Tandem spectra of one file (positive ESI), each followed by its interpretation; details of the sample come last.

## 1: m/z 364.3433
85.102|11 "C6H13+"
87.045|24 "C4H7O2+"
89.060|100
90.064|6
91.055|9 "C7H7+"
122.060|18
133.086|28
151.097|61 "C6H15O4+"
201.123|14
234.194|5
319.167|10
319.284|38 "C18H39O4+ (loss of C2H7N)"
347.259|5
364.345|6 "precursor"
Identity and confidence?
Ion C20H46NO4+, likely [M+NH4]+ of C20H42O4; structure open. RT 7.2 min.
Candidates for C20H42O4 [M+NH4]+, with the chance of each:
  0.52 2-[2-(2-tetradecoxyethoxy)ethoxy]ethanol, CCCCCCCCCCCCCCOCCOCCOCCO
  0.48 something else

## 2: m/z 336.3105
85.102|16 "C6H13+"
89.060|100
97.102|2
99.117|2
107.071|5 "C4H11O3+"
108.045|4
111.117|2
113.133|1
126.055|6
133.086|29
151.096|67 "C6H15O4+ (loss of C12H27N)"
178.086|1
257.247|3
319.284|28 "C18H39O4+ (loss of NH3)"
Annotation?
[M+NH4]+ of C18H38O4; a weak lead is Triethylene Glycol Monododecyl Ether, CCCCCCCCCCCCOCCOCCOCCO or something close to it. RT 7.2 min.
Candidates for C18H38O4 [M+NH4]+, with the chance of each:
  0.64 Triethylene Glycol Monododecyl Ether, CCCCCCCCCCCCOCCOCCOCCO
  0.06 2-[2-[2-(10-methylundecoxy)ethoxy]ethoxy]ethanol, CC(C)CCCCCCCCCOCCOCCOCCO
  0.05 2-[2-[2-(3-methylundecoxy)ethoxy]ethoxy]ethanol, CCCCCCCCC(C)CCOCCOCCOCCO
  0.04 2-[2-[2-(9-methylundecoxy)ethoxy]ethoxy]ethanol, CCC(C)CCCCCCCCOCCOCCOCCO
  0.03 2-[2-[2-(5-methylundecoxy)ethoxy]ethoxy]ethanol, CCCCCCC(C)CCCCOCCOCCOCCO
  0.18 something else

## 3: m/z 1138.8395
81.070|9 "C6H9+"
85.065|6 "C5H9O+"
87.045|15 "C4H7O2+"
97.065|9 "C6H9O+"
99.081|31 "C6H11O+"
101.096|10 "C6H13O+"
115.076|40 "C6H11O2+"
117.091|100 "C6H13O2+"
127.112|5 "C8H15O+"
157.122|17 "C9H17O2+"
159.138|5 "C9H19O2+"
175.133|42 "C9H19O3+"
215.164|6 "C12H23O3+"
233.175|13 "C12H25O4+"
Which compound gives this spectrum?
Tentatively CC(O)COC(C)COC(C)COC(C)COC(C)COC(C)COC(C)COC(C)COC(C)COC(C)COC(C)COC(C)COC(C)COC(C)COC(C)COC(C)COC(C)COC(C)COC(C)CO (C57H116O20, [M+NH4]+). RT 7.2 min.
Candidates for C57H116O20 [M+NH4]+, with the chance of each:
  0.61 CC(O)COC(C)COC(C)COC(C)COC(C)COC(C)COC(C)COC(C)COC(C)COC(C)COC(C)COC(C)COC(C)COC(C)COC(C)COC(C)COC(C)COC(C)COC(C)CO
  0.39 something else

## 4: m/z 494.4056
81.070|4 "C6H9+"
83.086|3
85.102|3
87.045|35 "C4H7O2+"
89.060|2
95.086|5 "C7H11+"
97.101|4
109.101|3
111.117|2
120.045|4
133.086|3
191.081|3
269.247|100 "C17H33O2+"
494.406|31 "precursor"
Annotation?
Ion C26H56NO7+, likely [M+NH4]+ of C26H52O7; structure open. RT 7.2 min.

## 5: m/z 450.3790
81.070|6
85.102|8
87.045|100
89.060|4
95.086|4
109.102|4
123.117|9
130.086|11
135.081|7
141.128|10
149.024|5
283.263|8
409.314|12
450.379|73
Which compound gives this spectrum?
Fragments with one fitting formula: 123.117 C9H15+, 87.045 C4H7O2+, 85.102 C6H13+, 81.070 C6H9+. Ranked ion formulas (unconfirmed): C24H52NO6+, score 0.47. RT 7.2 min.

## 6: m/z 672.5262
83.086|4
85.102|15 "C6H13+"
87.045|8 "C4H7O2+"
89.060|100 "C4H9O2+"
97.102|5 "C7H13+"
111.117|3
117.091|8 "C6H13O2+"
133.086|51 "C6H13O3+"
177.112|17 "C8H17O4+"
221.138|3
285.279|7 "C18H37O2+"
329.305|4
655.499|5 "C34H71O11+ (loss of NH3)"
672.524|3 "precursor"
Identity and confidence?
Ion C34H74NO11+, likely [M+NH4]+ of C34H70O11; structure open. RT 7.2 min.
Candidates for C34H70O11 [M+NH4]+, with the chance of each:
  0.28 CCCCCCCCCCCCCCOCCOCCOCCOCCOCCOCCOCCOCCOCCOCCO
  0.05 CCCCCCCCCCCCC(C)OCCOCCOCCOCCOCCOCCOCCOCCOCCOCCO (in silico)
  0.67 something else

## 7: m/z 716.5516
83.086|4 "C6H11+"
85.102|16 "C6H13+"
87.045|10 "C4H7O2+"
89.060|100 "C4H9O2+"
97.102|6 "C7H13+"
111.117|3
117.091|9 "C6H13O2+"
131.070|3
133.086|53 "C6H13O3+"
177.112|16 "C8H17O4+"
285.278|5 "C18H37O2+"
329.305|3
699.524|4 "C36H75O12+ (loss of NH3)"
716.554|4 "precursor"
Annotation?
Ion C36H78NO12+, likely [M+NH4]+ of C36H74O12; structure open. RT 7.2 min.
Candidates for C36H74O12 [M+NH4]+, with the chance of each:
  0.46 CCCCCCCCCCCCCCOCCOCCOCCOCCOCCOCCOCCOCCOCCOCCOCCO
  0.54 something else

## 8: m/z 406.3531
87.045|100 "C4H7O2+"
88.048|9
89.060|4
105.070|43 "C8H9+"
107.086|3
120.156|3
122.060|3
142.917|3
152.089|3
164.107|5 "C10H14NO+"
194.097|10
298.159|4
406.349|12 "precursor"
Which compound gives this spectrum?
Best ion formula, uncertain: C22H48NO5+. Another ion of the same compound would help confirm this. RT 7.2 min.

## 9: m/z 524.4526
83.086|4
85.102|15 "C6H13+"
87.045|7 "C4H7O2+"
89.060|100
97.102|5 "C7H13+"
117.091|5 "C6H13O2+"
133.086|65
177.112|24
239.148|4
283.175|26 "C12H27O7+"
285.278|14 "C18H37O2+"
329.305|6
479.394|65 "C26H55O7+ (loss of C2H7N)"
524.452|56 "precursor"
Best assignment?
[M+NH4]+ of C28H58O7; a weak lead is CCCCCCCCCCCCCCCCOCCOCCOCCOCCOCCOCCO or something close to it. RT 7.3 min.
Candidates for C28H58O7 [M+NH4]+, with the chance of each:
  0.50 CCCCCCCCCCCCCCCCOCCOCCOCCOCCOCCOCCO
  0.50 something else

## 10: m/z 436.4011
85.102|15 "C6H13+"
87.045|10 "C4H7O2+"
89.060|100
90.064|5
97.102|3
107.071|4 "C4H11O3+"
133.086|45
151.097|7 "C6H15O4+"
177.112|12
190.107|3
195.123|39 "C8H19O5+"
285.279|5
391.341|88 "C22H47O5+ (loss of C2H7N)"
436.400|17 "precursor"
Annotation?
Ion C24H54NO5+, likely [M+NH4]+ of C24H50O5; structure open. RT 7.3 min.
Candidates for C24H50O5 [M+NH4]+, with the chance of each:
  0.50 2-[2-[2-(2-hexadecoxyethoxy)ethoxy]ethoxy]ethanol, CCCCCCCCCCCCCCCCOCCOCCOCCOCCO
  0.50 something else

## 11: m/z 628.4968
83.086|4 "C6H11+"
85.102|16 "C6H13+"
87.045|8 "C4H7O2+"
89.060|100 "C4H9O2+"
97.102|5 "C7H13+"
117.091|9 "C6H13O2+"
133.086|56 "C6H13O3+"
177.112|19 "C8H17O4+"
269.247|7 "C17H33O2+"
285.279|7 "C18H37O2+"
325.271|18
326.274|19
329.305|4
611.473|8 "C32H67O10+ (loss of NH3)"
What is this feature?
[M+NH4]+ of C32H66O10; a weak lead is CCCCCCCCCCCCCCOCCOCCOCCOCCOCCOCCOCCOCCOCCO or something close to it. Likely class: Organooxygen compounds. RT 7.3 min.
Candidates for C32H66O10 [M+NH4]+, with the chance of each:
  0.41 CCCCCCCCCCCCCCOCCOCCOCCOCCOCCOCCOCCOCCOCCO
  0.59 something else

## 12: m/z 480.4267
83.086|4
85.102|16 "C6H13+"
87.045|7 "C4H7O2+"
89.060|100
97.101|4
133.086|67
151.097|5 "C6H15O4+"
177.112|16
195.123|4 "C8H19O5+"
239.149|32 "C10H23O6+"
285.279|8
329.304|4
435.368|84 "C24H51O6+ (loss of C2H7N)"
480.426|30 "precursor"
What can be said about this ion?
[M+NH4]+ of C26H54O6; a weak lead is 2-[2-[2-[2-(2-hexadecoxyethoxy)ethoxy]ethoxy]ethoxy]ethanol, CCCCCCCCCCCCCCCCOCCOCCOCCOCCOCCO or something close to it. RT 7.3 min.
Candidates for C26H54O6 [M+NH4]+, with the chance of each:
  0.57 2-[2-[2-[2-(2-hexadecoxyethoxy)ethoxy]ethoxy]ethoxy]ethanol, CCCCCCCCCCCCCCCCOCCOCCOCCOCCOCCO
  0.43 something else

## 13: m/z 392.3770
85.102|15 "C6H13+"
87.045|14 "C4H7O2+"
89.060|100
90.064|12
101.060|6 "C5H9O2+"
107.071|4 "C4H11O3+"
133.086|33
134.089|8
136.076|13
151.096|37 "C6H15O4+"
177.112|4
195.123|11
196.126|7
347.315|19 "C20H43O4+ (loss of C2H7N)"
Annotation?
Best ion formula, uncertain: C22H50NO4+. RT 7.3 min.
Candidates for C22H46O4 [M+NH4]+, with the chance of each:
  0.41 2-[2-(2-hexadecoxyethoxy)ethoxy]ethanol, CCCCCCCCCCCCCCCCOCCOCCOCCO
  0.59 something else

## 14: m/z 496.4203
83.086|4
85.102|17 "C6H13+"
87.045|2
89.060|100
97.102|6 "C7H13+"
111.117|3
117.091|3
133.086|53
177.112|16
239.148|2
283.175|14 "C12H27O7+"
285.279|7
329.305|3
479.394|21 "C26H55O7+ (loss of NH3)"
Best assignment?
[M+NH4]+ of C26H54O7; a weak lead is 3,6,9,12,15,18-Hexaoxadotriacontan-1-ol, CCCCCCCCCCCCCCOCCOCCOCCOCCOCCOCCO or something close to it. RT 7.4 min.
Candidates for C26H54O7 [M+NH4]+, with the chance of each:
  0.59 3,6,9,12,15,18-Hexaoxadotriacontan-1-ol, CCCCCCCCCCCCCCOCCOCCOCCOCCOCCOCCO
  0.41 something else

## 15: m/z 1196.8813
81.070|10 "C6H9+"
85.065|9 "C5H9O+"
87.045|15 "C4H7O2+"
97.065|12 "C6H9O+"
99.081|39 "C6H11O+"
101.096|12 "C6H13O+"
115.076|44 "C6H11O2+"
117.091|100 "C6H13O2+"
127.112|6 "C8H15O+"
155.107|6 "C9H15O2+"
157.122|17 "C9H17O2+"
175.133|39 "C9H19O3+"
215.164|9 "C12H23O3+"
233.174|14 "C12H25O4+"
What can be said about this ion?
Tentatively CC(O)COC(C)COC(C)COC(C)COC(C)COC(C)COC(C)COC(C)COC(C)COC(C)COC(C)COC(C)COC(C)COC(C)COC(C)COC(C)COC(C)COC(C)COC(C)COC(C)CO (C60H122O21, [M+NH4]+). RT 7.4 min.
Candidates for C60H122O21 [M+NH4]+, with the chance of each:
  0.65 CC(O)COC(C)COC(C)COC(C)COC(C)COC(C)COC(C)COC(C)COC(C)COC(C)COC(C)COC(C)COC(C)COC(C)COC(C)COC(C)COC(C)COC(C)COC(C)COC(C)CO
  0.35 something else

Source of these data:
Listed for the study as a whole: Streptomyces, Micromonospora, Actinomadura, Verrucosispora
Mass spectrometer: Q Exactive
Time: 7 days
Extract: ethyl acetate
Strain: PTE-010
Material: bacterial culture crude extract
Medium: medium A1
Method: Q Exactive, C18, positive mode
Study: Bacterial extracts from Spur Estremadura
